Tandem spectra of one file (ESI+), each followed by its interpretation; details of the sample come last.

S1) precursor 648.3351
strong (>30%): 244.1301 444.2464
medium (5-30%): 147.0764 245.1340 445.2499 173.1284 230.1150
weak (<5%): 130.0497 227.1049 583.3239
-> Low-mass fragments fit 147.0764 C5H11N2O3+. Formula candidates: C29H50N3O13+ (98% of fragment height). Retention time: 0.8 min.

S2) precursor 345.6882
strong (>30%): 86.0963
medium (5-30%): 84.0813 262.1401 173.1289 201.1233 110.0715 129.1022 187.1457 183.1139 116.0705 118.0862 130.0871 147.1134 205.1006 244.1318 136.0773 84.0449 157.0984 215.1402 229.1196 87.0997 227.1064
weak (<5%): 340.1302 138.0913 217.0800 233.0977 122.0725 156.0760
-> Low-mass fragments fit 130.0871 C6H12NO2+, 118.0862 C5H12NO2+, 116.0705 C5H10NO2+, 86.0963 C5H12N+, 84.0813 C5H10N+, 84.0449 C4H6NO+. Retention time: 0.8 min.

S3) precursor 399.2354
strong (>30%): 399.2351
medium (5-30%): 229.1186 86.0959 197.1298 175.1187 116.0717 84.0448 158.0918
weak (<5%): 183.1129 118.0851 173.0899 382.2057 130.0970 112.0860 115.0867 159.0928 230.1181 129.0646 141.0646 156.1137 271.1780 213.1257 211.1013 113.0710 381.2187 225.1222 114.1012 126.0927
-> Ion formula probably C17H31N6O5+. (p = 0.54). Retention time: 0.9 min.
Peak formulas, by exact mass: m/z 84.0448 C4H6NO+ | m/z 86.0959 C5H12N+ | m/z 112.0860 C5H10N3+ | m/z 113.0710 C5H9N2O+ | m/z 115.0867 C5H11N2O+ | m/z 116.0717 C5H10NO2+ | m/z 130.0970 C5H12N3O+ | m/z 156.1137 C7H14N3O+ | m/z 158.0918 C6H12N3O2+ | m/z 175.1187 C6H15N4O2+ | m/z 183.1129 C9H15N2O2+ | m/z 197.1298 C10H17N2O2+ | m/z 229.1186 C10H17N2O4+ | m/z 230.1181 C14H16NO2+ | m/z 399.2351 C17H31N6O5+ (precursor)

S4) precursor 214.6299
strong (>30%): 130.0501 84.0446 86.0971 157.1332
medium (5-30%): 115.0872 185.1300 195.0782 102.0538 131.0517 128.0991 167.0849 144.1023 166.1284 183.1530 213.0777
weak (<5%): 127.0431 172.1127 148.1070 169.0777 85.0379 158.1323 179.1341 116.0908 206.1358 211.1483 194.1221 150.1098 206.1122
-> No confident match or formula. Retention time: 0.9 min.

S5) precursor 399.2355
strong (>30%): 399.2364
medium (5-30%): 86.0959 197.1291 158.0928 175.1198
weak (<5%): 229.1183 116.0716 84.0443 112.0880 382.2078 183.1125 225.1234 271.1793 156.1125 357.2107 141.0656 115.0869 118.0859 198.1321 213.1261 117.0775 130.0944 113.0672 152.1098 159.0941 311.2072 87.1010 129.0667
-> [M+H]+ of C17H30N6O5; probably Pyroglutamylisoleucylarginine, CCC(C)C(NC(=O)C1CCC(=O)N1)C(=O)NC(CCCN=C(N)N)C(=O)O or a near isomer. Class: Polypeptides. (p = 0.81). Retention time: 0.9 min.
Ranked candidates for C17H30N6O5 [M+H]+: CC(C)CC(NC(=O)C1CCC(=O)N1)C(=O)NC(CCCN=C(N)N)C(=O)O (0.13) | Pyroglutamylisoleucylarginine, CCC(C)C(NC(=O)C1CCC(=O)N1)C(=O)NC(CCCN=C(N)N)C(=O)O (0.08) | none of these (0.79)
Peak formulas, by exact mass: m/z 84.0443 C4H6NO+ | m/z 86.0959 C5H12N+ | m/z 115.0869 C5H11N2O+ | m/z 116.0716 C5H10NO2+ | m/z 118.0859 C5H12NO2+ | m/z 129.0667 C5H9N2O2+ | m/z 141.0656 C6H9N2O2+ | m/z 156.1125 C7H14N3O+ | m/z 158.0928 C6H12N3O2+ | m/z 175.1198 C6H15N4O2+ | m/z 183.1125 C9H15N2O2+ | m/z 197.1291 C10H17N2O2+ | m/z 225.1234 C11H17N2O3+ | m/z 229.1183 C10H17N2O4+ | m/z 311.2072 C15H27N4O3+ loss of C2H4N2O2 | m/z 382.2078 C17H28N5O5+ loss of NH3 | m/z 399.2364 C17H31N6O5+ (precursor)

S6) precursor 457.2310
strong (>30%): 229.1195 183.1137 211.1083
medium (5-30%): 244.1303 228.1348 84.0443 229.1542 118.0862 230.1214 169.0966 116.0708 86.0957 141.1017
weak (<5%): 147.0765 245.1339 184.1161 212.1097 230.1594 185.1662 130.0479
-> Ion formula probably C20H33N4O8+. Class: Carboxylic acids and derivatives. This ion alone may not settle the call. (p = 0.87). Retention time: 1.0 min.
Peak formulas, by exact mass: m/z 84.0443 C4H6NO+ | m/z 86.0957 C5H12N+ | m/z 116.0708 C5H10NO2+ | m/z 118.0862 C5H12NO2+ | m/z 141.1017 C7H13N2O+ | m/z 147.0765 C5H11N2O3+ | m/z 169.0966 C8H13N2O2+ | m/z 183.1137 C9H15N2O2+ | m/z 211.1083 C10H15N2O3+ | m/z 228.1348 C10H18N3O3+ | m/z 229.1195 C10H17N2O4+ | m/z 229.1542 C11H21N2O3+ | m/z 244.1303 C10H18N3O4+

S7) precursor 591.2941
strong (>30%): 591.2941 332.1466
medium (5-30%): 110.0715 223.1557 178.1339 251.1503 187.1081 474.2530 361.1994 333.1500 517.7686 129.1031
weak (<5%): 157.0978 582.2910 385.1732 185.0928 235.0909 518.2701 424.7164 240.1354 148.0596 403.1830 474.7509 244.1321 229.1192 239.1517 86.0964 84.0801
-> Low-mass fragments fit 129.1031 C6H13N2O+, 86.0964 C5H12N+, 84.0801 C5H10N+. Retention time: 0.9 min.

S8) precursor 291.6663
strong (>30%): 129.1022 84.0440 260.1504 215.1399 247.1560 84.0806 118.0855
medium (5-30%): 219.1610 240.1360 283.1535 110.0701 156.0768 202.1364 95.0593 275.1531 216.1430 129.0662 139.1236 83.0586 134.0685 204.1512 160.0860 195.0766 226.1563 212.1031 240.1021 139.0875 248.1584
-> Low-mass fragments fit 84.0806 C5H10N+, 84.0440 C4H6NO+. Retention time: 0.7 min.

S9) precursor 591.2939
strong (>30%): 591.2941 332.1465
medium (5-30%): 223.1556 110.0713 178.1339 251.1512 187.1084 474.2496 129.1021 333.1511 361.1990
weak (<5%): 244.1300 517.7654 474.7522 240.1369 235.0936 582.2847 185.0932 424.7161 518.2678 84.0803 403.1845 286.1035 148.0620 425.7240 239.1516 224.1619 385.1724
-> Low-mass fragments fit 84.0803 C5H10N+. Retention time: 1.0 min.

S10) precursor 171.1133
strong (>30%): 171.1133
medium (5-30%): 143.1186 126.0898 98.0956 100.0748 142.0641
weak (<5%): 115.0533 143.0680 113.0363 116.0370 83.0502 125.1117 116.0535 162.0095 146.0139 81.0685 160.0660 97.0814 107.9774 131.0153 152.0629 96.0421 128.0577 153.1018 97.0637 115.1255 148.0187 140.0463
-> Ion C8H15N2O2+, likely [M+H]+ of C8H14N2O2; structure open. Class: Carboxylic acids and derivatives. This scan alone may not settle the call. (p = 0.91). Retention time: 0.9 min.
Ranked candidates for C8H14N2O2 [M+H]+: 3-(2-methylpropyl)piperazine-2,5-dione, CC(C)CC1NC(=O)CNC1=O (0.24) | CCC(C)C1NC(=O)CNC1=O (0.09) | 2-methyl-5-propan-2-yl-2,5-dihydropyrazine-3,6-diol, CC1N=C(O)C(C(C)C)N=C1O (0.06) | none of these (0.61)
Peak formulas, by exact mass: m/z 83.0502 C5H7O+ loss of C3H8N2O | m/z 98.0956 C6H12N+ loss of C2H3NO2 | m/z 100.0748 C5H10NO+ loss of C3H5NO | m/z 143.1186 C7H15N2O+ loss of CO | m/z 153.1018 C8H13N2O+ loss of H2O | m/z 171.1133 C8H15N2O2+ (precursor)

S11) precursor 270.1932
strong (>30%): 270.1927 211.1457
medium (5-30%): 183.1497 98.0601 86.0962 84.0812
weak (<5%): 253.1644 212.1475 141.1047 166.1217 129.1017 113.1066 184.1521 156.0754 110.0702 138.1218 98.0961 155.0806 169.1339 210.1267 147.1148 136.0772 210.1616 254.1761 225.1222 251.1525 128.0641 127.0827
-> Ion C12H24N5O2+, likely [M+H]+ of C12H23N5O2; structure open. Class: Carboxylic acids and derivatives. (p = 0.95). Retention time: 0.8 min.
Ranked candidates for C12H23N5O2 [M+H]+: cyclo(L-Leu-Arg), CC(C)CC1NC(=O)C(CCCNC(=N)N)NC1=O (0.49) | CCC(C)C1NC(=O)C(CCCNC(=N)N)NC1=O (in silico) (0.08) | none of these (0.43)
Peak formulas, by exact mass: m/z 84.0812 C5H10N+ | m/z 86.0962 C5H12N+ | m/z 98.0601 C5H8NO+ | m/z 98.0961 C6H12N+ | m/z 113.1066 C6H13N2+ | m/z 129.1017 C6H13N2O+ | m/z 169.1339 C9H17N2O+ | m/z 183.1497 C10H19N2O+ loss of C2H5N3O | m/z 253.1644 C12H21N4O2+ loss of NH3 | m/z 270.1927 C12H24N5O2+ (precursor)

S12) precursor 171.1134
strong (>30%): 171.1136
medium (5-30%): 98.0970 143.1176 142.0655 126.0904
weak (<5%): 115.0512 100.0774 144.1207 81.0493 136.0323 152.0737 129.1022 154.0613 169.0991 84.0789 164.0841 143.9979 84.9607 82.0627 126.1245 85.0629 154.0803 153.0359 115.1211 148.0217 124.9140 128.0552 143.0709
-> Ion C8H15N2O2+, likely [M+H]+ of C8H14N2O2; structure open. Class: Carboxylic acids and derivatives. This scan alone may not settle the call. (p = 0.91). Retention time: 0.9 min.
Ranked candidates for C8H14N2O2 [M+H]+: 3-(2-methylpropyl)piperazine-2,5-dione, CC(C)CC1NC(=O)CNC1=O (0.24) | CCC(C)C1NC(=O)CNC1=O (0.09) | 2-methyl-5-propan-2-yl-2,5-dihydropyrazine-3,6-diol, CC1N=C(O)C(C(C)C)N=C1O (0.06) | none of these (0.61)
Peak formulas, by exact mass: m/z 98.0970 C6H12N+ loss of C2H3NO2 | m/z 115.0512 C4H7N2O2+ loss of C4H8 | m/z 126.0904 C7H12NO+ loss of CH3NO | m/z 129.1022 C6H13N2O+ loss of C2H2O | m/z 143.1176 C7H15N2O+ loss of CO | m/z 171.1136 C8H15N2O2+ (precursor)

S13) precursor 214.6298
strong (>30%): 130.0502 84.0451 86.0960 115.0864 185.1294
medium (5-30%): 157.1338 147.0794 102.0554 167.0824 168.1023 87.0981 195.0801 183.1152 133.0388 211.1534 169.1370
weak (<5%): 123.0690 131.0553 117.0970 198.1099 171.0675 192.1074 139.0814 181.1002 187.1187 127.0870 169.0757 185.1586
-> Unknown. Retention time: 0.9 min.

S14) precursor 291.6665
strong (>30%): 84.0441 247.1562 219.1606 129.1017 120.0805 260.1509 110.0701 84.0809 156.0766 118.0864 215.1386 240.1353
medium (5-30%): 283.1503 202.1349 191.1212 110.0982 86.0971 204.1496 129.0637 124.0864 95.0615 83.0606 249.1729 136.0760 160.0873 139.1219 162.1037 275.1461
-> Low-mass fragments fit 86.0971 C5H12N+, 84.0809 C5H10N+, 84.0441 C4H6NO+, 83.0606 C4H7N2+. Retention time: 0.8 min.

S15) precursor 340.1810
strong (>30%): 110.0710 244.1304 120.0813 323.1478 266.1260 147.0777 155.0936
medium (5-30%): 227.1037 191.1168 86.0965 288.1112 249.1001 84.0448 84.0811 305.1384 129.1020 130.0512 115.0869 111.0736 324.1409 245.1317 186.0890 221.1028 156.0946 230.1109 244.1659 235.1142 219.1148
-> Low-mass fragments fit 120.0813 C8H10N+, 115.0869 C5H11N2O+, 110.0710 C5H8N3+, 86.0965 C5H12N+, 84.0811 C5H10N+, 84.0448 C4H6NO+. Retention time: 0.8 min.

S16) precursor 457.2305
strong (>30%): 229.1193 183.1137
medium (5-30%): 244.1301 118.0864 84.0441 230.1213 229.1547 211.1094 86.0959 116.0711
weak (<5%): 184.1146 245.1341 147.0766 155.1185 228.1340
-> Tentatively Pyroglutamylvaline, CC(C)C(NC(=O)C1CCC(=O)N1)C(=O)O or a related isomer (C10H16N2O4, [2M+H]+). Class: Carboxylic acids and derivatives. This ion alone may not settle the call. (p = 0.56). Retention time: 0.9 min.
Peak formulas, by exact mass: m/z 84.0441 C4H6NO+ | m/z 86.0959 C5H12N+ | m/z 116.0711 C5H10NO2+ | m/z 118.0864 C5H12NO2+ | m/z 183.1137 C9H15N2O2+ | m/z 229.1193 C10H17N2O4+ | m/z 229.1547 C11H21N2O3+ | m/z 244.1301 C10H18N3O4+

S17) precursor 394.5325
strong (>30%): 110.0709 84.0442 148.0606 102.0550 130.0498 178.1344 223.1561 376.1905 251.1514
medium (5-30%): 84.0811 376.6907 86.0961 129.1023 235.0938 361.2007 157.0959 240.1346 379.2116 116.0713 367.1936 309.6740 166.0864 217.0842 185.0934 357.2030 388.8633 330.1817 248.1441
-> Low-mass fragments fit 130.0498 C5H8NO3+, 116.0713 C5H10NO2+, 110.0709 C5H8N3+, 102.0550 C4H8NO2+, 86.0961 C5H12N+, 84.0811 C5H10N+, 84.0442 C4H6NO+. Retention time: 1.0 min.

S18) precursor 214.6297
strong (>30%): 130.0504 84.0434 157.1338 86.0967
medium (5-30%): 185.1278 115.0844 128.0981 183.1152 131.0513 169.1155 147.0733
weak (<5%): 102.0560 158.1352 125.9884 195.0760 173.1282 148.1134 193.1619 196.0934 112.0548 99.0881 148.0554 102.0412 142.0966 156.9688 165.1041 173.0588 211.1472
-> Unknown. Retention time: 0.9 min.

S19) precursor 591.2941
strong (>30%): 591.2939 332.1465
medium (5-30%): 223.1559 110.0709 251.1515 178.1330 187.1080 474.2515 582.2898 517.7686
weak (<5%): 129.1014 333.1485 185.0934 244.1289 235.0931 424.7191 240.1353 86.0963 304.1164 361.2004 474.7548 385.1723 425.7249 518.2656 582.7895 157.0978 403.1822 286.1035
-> Low-mass fragments fit 110.0709 C5H8N3+, 86.0963 C5H12N+. Retention time: 1.0 min.

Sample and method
Sample origin: Escherichia coli
Instrument: maXis 4G
Preparation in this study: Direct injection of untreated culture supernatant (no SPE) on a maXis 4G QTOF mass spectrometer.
Method: direct injection, maXis 4G
Setting: American Gut bloom isolates
Extract: untreated, no SPE
Material: culture supernatant
Project: AMG Bloom Attack untreated supernatant
